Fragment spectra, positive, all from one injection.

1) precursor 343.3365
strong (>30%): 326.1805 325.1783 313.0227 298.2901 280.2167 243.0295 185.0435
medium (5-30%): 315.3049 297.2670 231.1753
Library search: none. Formula: undetermined. Precursor loses C2H4 to 315.3049. RT = 13.3 min

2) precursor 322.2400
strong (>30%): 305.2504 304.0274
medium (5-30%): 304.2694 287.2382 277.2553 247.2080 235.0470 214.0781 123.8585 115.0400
Tentative composition C19H32NO3+. RT = 14.2 min

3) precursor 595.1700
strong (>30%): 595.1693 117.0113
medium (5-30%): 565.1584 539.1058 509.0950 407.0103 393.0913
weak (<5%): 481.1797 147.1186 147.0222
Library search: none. Formula candidates: C20H36O18P+ (score 0.08, explains 97%). RT = 14.4 min

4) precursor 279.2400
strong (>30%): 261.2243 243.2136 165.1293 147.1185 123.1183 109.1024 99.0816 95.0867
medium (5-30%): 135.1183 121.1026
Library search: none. Formula: undetermined. Small ions: 99.0816 C6H11O+. RT = 13.5 min

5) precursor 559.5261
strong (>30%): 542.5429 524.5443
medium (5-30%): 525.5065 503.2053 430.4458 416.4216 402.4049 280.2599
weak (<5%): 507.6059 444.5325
Tentative composition C36H67N2O2+. A better scan would help confirm this. Much of the strong signal is not assigned to this ion. RT = 14.7 min

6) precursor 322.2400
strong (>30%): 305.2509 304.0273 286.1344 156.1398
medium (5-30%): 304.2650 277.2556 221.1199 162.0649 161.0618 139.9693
Tentative composition C19H32NO3+. A better scan would help confirm this. RT = 12.8 min

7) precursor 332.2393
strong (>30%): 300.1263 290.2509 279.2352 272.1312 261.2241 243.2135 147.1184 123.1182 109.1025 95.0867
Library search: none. Formula: undetermined. Small ions: 147.1184 C11H15+, 123.1182 C9H15+, 109.1025 C8H13+, 95.0867 C7H11+. RT = 13.9 min

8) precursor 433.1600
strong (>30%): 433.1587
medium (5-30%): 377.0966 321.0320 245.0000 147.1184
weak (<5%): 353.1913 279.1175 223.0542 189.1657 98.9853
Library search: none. Formula: undetermined. Small ions: 147.1184 C11H15+. RT = 14.7 min

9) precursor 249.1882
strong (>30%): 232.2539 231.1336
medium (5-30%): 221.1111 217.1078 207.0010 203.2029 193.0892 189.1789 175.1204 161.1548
Tentative composition C16H25O2+. This spectrum alone may not be enough to confirm it. Much of the strong signal is not assigned to this ion. RT = 11.7 min

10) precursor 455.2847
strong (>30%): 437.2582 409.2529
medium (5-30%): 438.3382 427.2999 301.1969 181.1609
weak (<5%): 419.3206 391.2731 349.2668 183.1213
Tentative composition C28H39O5+. A better scan would help confirm this. Much of the strong signal is not assigned to this ion. RT = 12.8 min

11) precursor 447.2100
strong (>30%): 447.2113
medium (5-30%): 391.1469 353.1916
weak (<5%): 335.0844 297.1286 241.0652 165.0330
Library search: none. Formula candidates: C21H37O6P2+ (score 0.34, explains 100%). Precursor loses C4H8 to 391.1469. RT = 11.6 min

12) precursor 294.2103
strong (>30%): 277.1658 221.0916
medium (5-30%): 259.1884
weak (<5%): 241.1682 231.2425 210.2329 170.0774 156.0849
Tentative composition C17H28NO3+. A better scan would help confirm this. RT = 12.8 min

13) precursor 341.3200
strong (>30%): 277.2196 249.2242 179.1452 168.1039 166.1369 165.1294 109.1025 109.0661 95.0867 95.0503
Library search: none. Formula candidates: C20H41N2O2+ (score 0.11, explains 78%). Small ions: 109.1025 C8H13+, 109.0661 C7H9O+, 95.0867 C7H11+, 95.0503 C6H7O+. RT = 13.1 min

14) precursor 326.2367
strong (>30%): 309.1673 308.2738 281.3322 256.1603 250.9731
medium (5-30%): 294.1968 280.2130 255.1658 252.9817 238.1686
Tentative composition C18H32NO4+. A better scan would help confirm this. Much of the strong signal is not assigned to this ion. RT = 12.2 min

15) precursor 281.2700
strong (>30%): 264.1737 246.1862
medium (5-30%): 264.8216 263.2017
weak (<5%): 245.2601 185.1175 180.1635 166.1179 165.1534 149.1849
Tentative composition C18H34NO+. What was isolated is the M+1 isotope of that ion. RT = 14.4 min

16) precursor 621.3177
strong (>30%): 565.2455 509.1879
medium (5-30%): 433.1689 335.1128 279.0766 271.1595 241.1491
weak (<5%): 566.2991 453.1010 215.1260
Ion formula C33H51O7P2+; adduct and structure open. A better scan would help confirm this. RT = 12.2 min

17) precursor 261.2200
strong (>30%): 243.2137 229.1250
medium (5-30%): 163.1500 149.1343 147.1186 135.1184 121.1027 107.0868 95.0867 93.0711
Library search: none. Formula: undetermined. Small ions: 95.0867 C7H11+. RT = 12.7 min

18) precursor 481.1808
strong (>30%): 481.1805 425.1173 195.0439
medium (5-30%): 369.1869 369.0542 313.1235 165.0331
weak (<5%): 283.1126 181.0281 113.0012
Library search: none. Formula candidates: C24H30N2NaO5S+ (score 0.20, explains 100%). RT = 14.3 min

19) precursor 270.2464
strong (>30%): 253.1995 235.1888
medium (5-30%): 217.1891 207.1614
Ion formula C16H32NO2+; adduct and structure open. A better scan would help confirm this. Much of the strong signal is not assigned to this ion. RT = 12.9 min

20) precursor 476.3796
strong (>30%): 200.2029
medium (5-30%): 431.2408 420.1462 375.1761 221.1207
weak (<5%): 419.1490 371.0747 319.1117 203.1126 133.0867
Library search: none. Formula candidates: C26H54NO4S+ (score 0.16, explains 32%); C29H50NO4+ (score 0.09, explains 28%). RT = 12.8 min

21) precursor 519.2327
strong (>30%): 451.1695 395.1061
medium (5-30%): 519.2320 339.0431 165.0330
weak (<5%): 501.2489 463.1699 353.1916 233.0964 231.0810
Tentative composition C24H41O8P2+. RT = 12.4 min.
Assigned peaks: 165.0330 C5H10O4P+; 339.0431 C11H17O8P2+ (loss of C13H24); 395.1061 C15H25O8P2+ (loss of C9H16); 451.1695 C19H33O8P2+ (loss of C5H8); 519.2320 precursor
Possible structures for C24H40O8P2 [M+H]+ (probability): CC1(C)COP(=O)(Oc2cc(C(C)(C)C)c(OP3(=O)OCC(C)(C)CO3)cc2C(C)(C)C)OC1 (in silico), p=0.15; not listed, p=0.85

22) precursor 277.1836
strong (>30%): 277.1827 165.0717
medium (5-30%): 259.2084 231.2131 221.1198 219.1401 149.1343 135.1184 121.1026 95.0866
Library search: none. Formula: undetermined. Small ions: 149.1343 C11H17+. RT = 12.9 min

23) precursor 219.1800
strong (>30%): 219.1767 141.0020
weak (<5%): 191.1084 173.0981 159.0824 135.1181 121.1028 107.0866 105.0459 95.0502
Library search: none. Formula: undetermined. RT = 14.1 min

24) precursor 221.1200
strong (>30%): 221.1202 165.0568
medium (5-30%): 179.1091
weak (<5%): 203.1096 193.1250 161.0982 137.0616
Ion C13H17O3+, likely [M+H]+ of C13H16O3; structure open. RT = 12.8 min.
Assigned peaks: 165.0568 C9H9O3+ (loss of C4H8); 179.1091 C11H15O2+ (loss of C2H2O); 193.1250 C12H17O2+ (loss of CO); 203.1096 C13H15O2+ (loss of H2O); 221.1202 precursor

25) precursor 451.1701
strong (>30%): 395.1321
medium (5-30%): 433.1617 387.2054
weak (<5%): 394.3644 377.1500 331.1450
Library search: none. Formula candidates: C23H28N2NaO4S+ (score 0.08, explains 75%). Precursor loses H2O to 433.1617. RT = 14.5 min

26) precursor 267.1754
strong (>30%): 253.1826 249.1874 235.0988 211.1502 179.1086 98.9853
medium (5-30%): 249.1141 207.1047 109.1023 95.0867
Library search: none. Formula: undetermined. Small ions: 109.1023 C8H13+, 95.0867 C7H11+. RT = 13.6 min

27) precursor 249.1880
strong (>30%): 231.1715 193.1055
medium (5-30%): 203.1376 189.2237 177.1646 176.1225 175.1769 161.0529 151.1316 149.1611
Ion formula C16H25O2+; adduct and structure open. A better scan would help confirm this. Much of the strong signal is not assigned to this ion. RT = 13.4 min

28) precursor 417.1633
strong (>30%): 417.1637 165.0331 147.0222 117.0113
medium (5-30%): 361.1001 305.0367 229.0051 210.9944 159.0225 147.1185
Tentatively CC(C)(C)c1ccc(OP2OCC3(COP(O)OC3)CO2)c(C(C)(C)C)c1 or a related isomer (C19H30O6P2, [M+H]+). RT = 12.5 min.
Assigned peaks: 147.0222 C5H8O3P+; 147.1185 C11H15+; 159.0225 C6H8O3P+; 210.9944 C5H9O5P2+; 229.0051 C5H11O6P2+ (loss of C14H20); 305.0367 C11H15O6P2+ (loss of C8H16); 361.1001 C15H23O6P2+ (loss of C4H8); 417.1637 precursor
Possible structures for C19H30O6P2 [M+H]+ (probability): CC(C)(C)c1ccc(OP2OCC3(COP(O)OC3)CO2)c(C(C)(C)C)c1, p=0.34; CC(C)(C)c1cccc(C(C)(C)C)c1OP1OCC2(COP(O)OC2)CO1 (in silico), p=0.03; not listed, p=0.63

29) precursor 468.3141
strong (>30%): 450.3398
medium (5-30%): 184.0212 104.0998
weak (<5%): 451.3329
Ion formula C22H47NO7P+; adduct and structure open. A better scan would help confirm this. Much of the strong signal is not assigned to this ion. RT = 14.1 min

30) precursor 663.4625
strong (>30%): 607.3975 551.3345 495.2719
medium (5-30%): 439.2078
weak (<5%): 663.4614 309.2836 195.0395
[M+H]+ of C42H63O4P, probably Tris(2,4-di-tert-butylphenyl)phosphate, CC(C)(C)c1ccc(OP(=O)(Oc2ccc(C(C)(C)C)cc2C(C)(C)C)Oc2ccc(C(C)(C)C)cc2C(C)(C)C)c(C(C)(C)C)c1. RT = 14.3 min.
Assigned peaks: 439.2078 C26H32O4P+; 495.2719 C30H40O4P+ (loss of C12H24); 551.3345 C34H48O4P+ (loss of C8H16); 607.3975 C38H56O4P+ (loss of C4H8); 663.4614 precursor
Possible structures for C42H63O4P [M+H]+ (probability): Tris(2,4-di-tert-butylphenyl)phosphate, CC(C)(C)c1ccc(OP(=O)(Oc2ccc(C(C)(C)C)cc2C(C)(C)C)Oc2ccc(C(C)(C)C)cc2C(C)(C)C)c(C(C)(C)C)c1, p=0.80; tris(3,5-ditert-butylphenyl) phosphate, CC(C)(C)c1cc(OP(=O)(Oc2cc(C(C)(C)C)cc(C(C)(C)C)c2)Oc2cc(C(C)(C)C)cc(C(C)(C)C)c2)cc(C(C)(C)C)c1, p=0.04; not listed, p=0.16

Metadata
Source: Mus musculus
Mass spectrometer: LTQ Orbitrap Velos
Preparation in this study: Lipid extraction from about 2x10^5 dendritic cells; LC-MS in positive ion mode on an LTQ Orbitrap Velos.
Method: lipidomics, positive mode, LTQ Orbitrap Velos
Time: 24 h
Treatment: mock inoculum
Material: dendritic cells
Dataset: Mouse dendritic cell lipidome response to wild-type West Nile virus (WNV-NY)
Tags: omics, proteomics, West Nile virus
